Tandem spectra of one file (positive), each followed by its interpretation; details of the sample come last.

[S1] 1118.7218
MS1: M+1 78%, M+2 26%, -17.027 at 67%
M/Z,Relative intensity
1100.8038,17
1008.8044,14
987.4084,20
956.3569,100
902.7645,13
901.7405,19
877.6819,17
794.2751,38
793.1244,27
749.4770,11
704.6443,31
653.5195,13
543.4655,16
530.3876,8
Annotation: Best ion formula, uncertain: C60H96N9O11+. Another ion of the same compound would help confirm this. Some main peaks are unassigned, so the spectrum may be mixed. It comes off at 1985 s. CE 35.

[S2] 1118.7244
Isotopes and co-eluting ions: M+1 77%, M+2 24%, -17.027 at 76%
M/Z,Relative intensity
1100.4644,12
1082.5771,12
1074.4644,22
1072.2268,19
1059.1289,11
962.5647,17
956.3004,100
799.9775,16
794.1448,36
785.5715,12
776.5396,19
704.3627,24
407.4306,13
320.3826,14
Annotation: Best ion formula, uncertain: C60H96N9O11+. Another ion of the same compound would help confirm this. Some main peaks are unassigned, so the spectrum may be mixed. It comes off at 1987 s. CE 35.

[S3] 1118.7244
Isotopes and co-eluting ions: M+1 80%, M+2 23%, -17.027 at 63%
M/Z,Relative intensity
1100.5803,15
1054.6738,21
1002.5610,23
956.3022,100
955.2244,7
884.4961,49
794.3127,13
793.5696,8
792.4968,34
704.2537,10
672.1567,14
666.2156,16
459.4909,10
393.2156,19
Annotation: Best ion formula, uncertain: C60H96N9O11+. Another ion of the same compound would help confirm this. Some main peaks are unassigned, so the spectrum may be mixed. It comes off at 1989 s. CE 35.

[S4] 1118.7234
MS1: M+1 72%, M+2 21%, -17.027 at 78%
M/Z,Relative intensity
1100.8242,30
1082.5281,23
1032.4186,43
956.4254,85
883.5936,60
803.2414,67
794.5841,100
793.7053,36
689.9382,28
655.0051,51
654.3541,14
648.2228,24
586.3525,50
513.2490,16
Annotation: Best ion formula, uncertain: C60H96N9O11+. Another ion of the same compound would help confirm this. Some main peaks are unassigned, so the spectrum may be mixed. It comes off at 1991 s. CE 35.

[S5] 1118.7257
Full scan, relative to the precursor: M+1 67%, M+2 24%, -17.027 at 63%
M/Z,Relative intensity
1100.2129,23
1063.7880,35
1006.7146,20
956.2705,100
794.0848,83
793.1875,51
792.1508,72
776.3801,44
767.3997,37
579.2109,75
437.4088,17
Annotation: Best ion formula, uncertain: C60H96N9O11+. Another ion of the same compound would help confirm this. Some main peaks are unassigned, so the spectrum may be mixed. It comes off at 1993 s. CE 35.

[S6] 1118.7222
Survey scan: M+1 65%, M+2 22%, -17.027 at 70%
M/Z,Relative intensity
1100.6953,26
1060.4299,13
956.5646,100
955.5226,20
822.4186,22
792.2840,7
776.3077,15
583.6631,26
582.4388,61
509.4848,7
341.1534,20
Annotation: Best ion formula, uncertain: C60H96N9O11+. Another ion of the same compound would help confirm this. (p = 0.78). It comes off at 1995 s. CE 35.
Peak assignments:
509.4848 = C35H61N2+
822.4186 = C40H56N9O10+
956.5646 = C55H78N3O11+

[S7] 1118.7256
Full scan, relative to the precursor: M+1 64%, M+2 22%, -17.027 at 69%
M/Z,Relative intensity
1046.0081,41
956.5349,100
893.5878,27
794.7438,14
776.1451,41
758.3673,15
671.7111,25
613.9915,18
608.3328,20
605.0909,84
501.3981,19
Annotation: Best ion formula, uncertain: C60H96N9O11+. Another ion of the same compound would help confirm this. Some main peaks are unassigned, so the spectrum may be mixed. It comes off at 1997 s. CE 35.

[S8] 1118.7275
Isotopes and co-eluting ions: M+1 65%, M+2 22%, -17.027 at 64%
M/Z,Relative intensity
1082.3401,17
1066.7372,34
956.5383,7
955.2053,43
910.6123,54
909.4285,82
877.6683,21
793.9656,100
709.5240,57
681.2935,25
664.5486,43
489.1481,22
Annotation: Best ion formula, uncertain: C60H96N9O11+. Another ion of the same compound would help confirm this. It comes off at 1999 s. CE 35.

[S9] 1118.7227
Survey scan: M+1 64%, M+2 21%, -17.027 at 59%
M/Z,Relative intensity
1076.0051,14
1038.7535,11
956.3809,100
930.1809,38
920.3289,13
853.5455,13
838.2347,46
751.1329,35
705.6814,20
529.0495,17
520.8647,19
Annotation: Best ion formula, uncertain: C60H96N9O11+. Another ion of the same compound would help confirm this. Some main peaks are unassigned, so the spectrum may be mixed. It comes off at 2001 s. CE 35.

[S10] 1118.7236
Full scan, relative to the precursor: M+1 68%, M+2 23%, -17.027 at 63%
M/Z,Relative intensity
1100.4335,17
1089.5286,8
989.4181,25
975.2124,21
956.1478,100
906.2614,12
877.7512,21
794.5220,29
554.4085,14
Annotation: Best ion formula, uncertain: C60H96N9O11+. Another ion of the same compound would help confirm this. Some main peaks are unassigned, so the spectrum may be mixed. It comes off at 2003 s. CE 35.

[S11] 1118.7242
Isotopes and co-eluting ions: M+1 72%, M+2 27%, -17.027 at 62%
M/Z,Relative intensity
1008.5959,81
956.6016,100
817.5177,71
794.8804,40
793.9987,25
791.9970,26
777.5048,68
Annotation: Best ion formula, uncertain: C60H96N9O11+. Another ion of the same compound would help confirm this. (p = 0.63). It comes off at 2005 s. CE 35.

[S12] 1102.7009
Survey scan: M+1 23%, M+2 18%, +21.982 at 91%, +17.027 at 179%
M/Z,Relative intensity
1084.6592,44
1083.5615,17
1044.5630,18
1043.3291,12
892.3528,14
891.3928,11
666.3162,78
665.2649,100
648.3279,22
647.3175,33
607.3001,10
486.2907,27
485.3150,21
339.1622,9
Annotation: Tentatively Aureobasidin A, CCC(C)C1NC(=O)C2CCCN2C(=O)C(Cc2ccccc2)N(C)C(=O)C(Cc2ccccc2)NC(=O)C(C(C)C)N(C)C(=O)C(C(C)CC)OC(=O)C(C(C)(C)O)N(C)C(=O)C(CC(C)C)NC(=O)C(C(C)C)N(C)C1=O or a related isomer (C60H92N8O11, [M+H]+). The selected precursor is its M+1 isotope peak. (p = 0.52). It comes off at 2006 s. CE 35.

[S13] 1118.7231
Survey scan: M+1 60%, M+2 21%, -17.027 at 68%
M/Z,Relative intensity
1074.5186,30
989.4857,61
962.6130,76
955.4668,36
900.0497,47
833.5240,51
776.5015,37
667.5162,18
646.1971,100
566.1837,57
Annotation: Best ion formula, uncertain: C60H96N9O11+. Another ion of the same compound would help confirm this. Some main peaks are unassigned, so the spectrum may be mixed. It comes off at 2007 s. CE 35.

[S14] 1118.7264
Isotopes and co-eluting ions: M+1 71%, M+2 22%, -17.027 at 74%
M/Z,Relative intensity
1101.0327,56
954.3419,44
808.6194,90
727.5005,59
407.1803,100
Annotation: Best ion formula, uncertain: C60H96N9O11+. Another ion of the same compound would help confirm this. (p = 0.66). It comes off at 2009 s. CE 35.

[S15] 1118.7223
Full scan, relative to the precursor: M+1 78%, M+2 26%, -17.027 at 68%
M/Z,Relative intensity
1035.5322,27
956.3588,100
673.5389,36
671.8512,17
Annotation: Best ion formula, uncertain: C60H96N9O11+. Another ion of the same compound would help confirm this. Some main peaks are unassigned, so the spectrum may be mixed. It comes off at 2011 s. CE 35.

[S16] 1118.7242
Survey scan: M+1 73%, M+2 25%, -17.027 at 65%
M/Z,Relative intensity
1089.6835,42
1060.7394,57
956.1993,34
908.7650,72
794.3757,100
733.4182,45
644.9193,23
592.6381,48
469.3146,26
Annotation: Best ion formula, uncertain: C60H96N9O11+. Another ion of the same compound would help confirm this. (p = 0.66). It comes off at 2013 s. CE 35.
Peak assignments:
908.7650 = C56H94N9O+

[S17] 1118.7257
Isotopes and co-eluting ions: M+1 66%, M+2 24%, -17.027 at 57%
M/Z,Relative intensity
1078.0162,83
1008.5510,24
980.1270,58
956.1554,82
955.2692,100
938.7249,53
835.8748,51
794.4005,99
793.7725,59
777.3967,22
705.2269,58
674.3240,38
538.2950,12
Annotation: Best ion formula, uncertain: C60H96N9O11+. Another ion of the same compound would help confirm this. Some main peaks are unassigned, so the spectrum may be mixed. It comes off at 2015 s. CE 35.

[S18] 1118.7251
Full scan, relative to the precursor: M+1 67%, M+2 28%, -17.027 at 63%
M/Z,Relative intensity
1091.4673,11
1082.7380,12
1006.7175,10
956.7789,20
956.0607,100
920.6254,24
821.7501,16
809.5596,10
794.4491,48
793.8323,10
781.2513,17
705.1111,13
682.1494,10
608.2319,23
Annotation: Best ion formula, uncertain: C60H96N9O11+. Another ion of the same compound would help confirm this. Some main peaks are unassigned, so the spectrum may be mixed. It comes off at 2017 s. CE 35.

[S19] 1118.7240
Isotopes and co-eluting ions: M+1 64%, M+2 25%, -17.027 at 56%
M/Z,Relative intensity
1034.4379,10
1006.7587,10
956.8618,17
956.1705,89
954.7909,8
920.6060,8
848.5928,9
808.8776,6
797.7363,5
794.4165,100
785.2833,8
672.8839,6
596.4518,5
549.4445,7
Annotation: Best ion formula, uncertain: C60H96N9O11+. Another ion of the same compound would help confirm this. Some main peaks are unassigned, so the spectrum may be mixed. It comes off at 2019 s. CE 35.

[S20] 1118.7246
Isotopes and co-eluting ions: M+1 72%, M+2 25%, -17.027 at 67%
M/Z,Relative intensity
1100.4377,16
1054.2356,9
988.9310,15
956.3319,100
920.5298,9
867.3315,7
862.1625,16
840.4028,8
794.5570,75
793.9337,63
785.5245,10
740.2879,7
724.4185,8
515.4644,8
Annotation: Best ion formula, uncertain: C60H96N9O11+. Another ion of the same compound would help confirm this. Some main peaks are unassigned, so the spectrum may be mixed. It comes off at 2023 s. CE 35.

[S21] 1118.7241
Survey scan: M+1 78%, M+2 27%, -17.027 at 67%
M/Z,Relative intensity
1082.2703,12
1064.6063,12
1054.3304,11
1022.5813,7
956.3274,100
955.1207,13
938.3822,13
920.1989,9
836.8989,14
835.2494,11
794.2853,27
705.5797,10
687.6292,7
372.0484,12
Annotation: Best ion formula, uncertain: C60H96N9O11+. Another ion of the same compound would help confirm this. Some main peaks are unassigned, so the spectrum may be mixed. It comes off at 2025 s. CE 35.

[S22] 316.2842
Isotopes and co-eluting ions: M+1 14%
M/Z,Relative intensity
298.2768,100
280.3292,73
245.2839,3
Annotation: Ion formula C18H38NO3+; adduct and structure open. This scan alone may not settle the call. (p = 0.91). It comes off at 2029 s. CE 35.
Possible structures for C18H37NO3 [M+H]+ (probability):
Prosopine, CC(O)CCCCCCCCCCC1CCC(O)C(CO)N1: 31%
other: 69%
Peak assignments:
298.2768 = C18H36NO2+ loss of H2O

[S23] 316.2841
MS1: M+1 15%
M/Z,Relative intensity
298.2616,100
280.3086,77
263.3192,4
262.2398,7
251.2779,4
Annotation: Best ion formula, uncertain: C18H38NO3+. This scan alone may not settle the call. Some main peaks are unassigned, so the spectrum may be mixed. It comes off at 2034 s. CE 35.

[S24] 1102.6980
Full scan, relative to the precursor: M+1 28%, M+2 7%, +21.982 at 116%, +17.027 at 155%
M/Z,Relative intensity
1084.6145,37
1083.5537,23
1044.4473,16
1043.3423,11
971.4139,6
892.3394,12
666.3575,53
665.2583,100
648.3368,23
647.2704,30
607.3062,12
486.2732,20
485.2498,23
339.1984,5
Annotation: Tentatively Aureobasidin A, CCC(C)C1NC(=O)C2CCCN2C(=O)C(Cc2ccccc2)N(C)C(=O)C(Cc2ccccc2)NC(=O)C(C(C)C)N(C)C(=O)C(C(C)CC)OC(=O)C(C(C)(C)O)N(C)C(=O)C(CC(C)C)NC(=O)C(C(C)C)N(C)C1=O or a related isomer (C60H92N8O11, [M+H]+). The selected precursor is its M+1 isotope peak. (p = 0.52). It comes off at 2040 s. CE 35.

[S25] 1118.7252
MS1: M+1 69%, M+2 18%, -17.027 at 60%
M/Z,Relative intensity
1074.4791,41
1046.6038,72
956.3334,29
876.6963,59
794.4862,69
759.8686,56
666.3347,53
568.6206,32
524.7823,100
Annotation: Best ion formula, uncertain: C60H96N9O11+. Another ion of the same compound would help confirm this. Some main peaks are unassigned, so the spectrum may be mixed. It comes off at 2041 s. CE 35.

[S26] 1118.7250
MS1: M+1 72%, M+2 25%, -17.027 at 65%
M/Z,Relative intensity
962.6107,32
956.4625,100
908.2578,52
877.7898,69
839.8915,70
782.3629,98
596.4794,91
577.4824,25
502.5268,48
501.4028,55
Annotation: Best ion formula, uncertain: C60H96N9O11+. Another ion of the same compound would help confirm this. Some main peaks are unassigned, so the spectrum may be mixed. It comes off at 2050 s. CE 35.

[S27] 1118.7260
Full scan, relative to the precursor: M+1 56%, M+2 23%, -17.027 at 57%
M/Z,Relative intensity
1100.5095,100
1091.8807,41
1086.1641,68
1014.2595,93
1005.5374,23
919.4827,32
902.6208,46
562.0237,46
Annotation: Best ion formula, uncertain: C60H96N9O11+. Another ion of the same compound would help confirm this. Some main peaks are unassigned, so the spectrum may be mixed. It comes off at 2052 s. CE 35.

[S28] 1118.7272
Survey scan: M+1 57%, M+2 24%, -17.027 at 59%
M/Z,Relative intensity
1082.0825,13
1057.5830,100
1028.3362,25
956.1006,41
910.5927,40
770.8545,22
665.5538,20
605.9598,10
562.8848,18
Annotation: Best ion formula, uncertain: C60H96N9O11+. Another ion of the same compound would help confirm this. Some main peaks are unassigned, so the spectrum may be mixed. It comes off at 2056 s. CE 35.

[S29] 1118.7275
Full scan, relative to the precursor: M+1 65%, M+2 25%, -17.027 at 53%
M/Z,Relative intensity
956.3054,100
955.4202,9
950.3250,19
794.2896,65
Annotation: Best ion formula, uncertain: C60H96N9O11+. Another ion of the same compound would help confirm this. Some main peaks are unassigned, so the spectrum may be mixed. It comes off at 2060 s. CE 35.

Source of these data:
Study organism: Brassica oleracea var. capitata
Mass spectrometer: LTQ-FT (Thermo Fisher Scientific)
Sample: organism: Brassica oleracea var. capitata; cultivar: Kinkei201gou; tissue: leaf
Dataset: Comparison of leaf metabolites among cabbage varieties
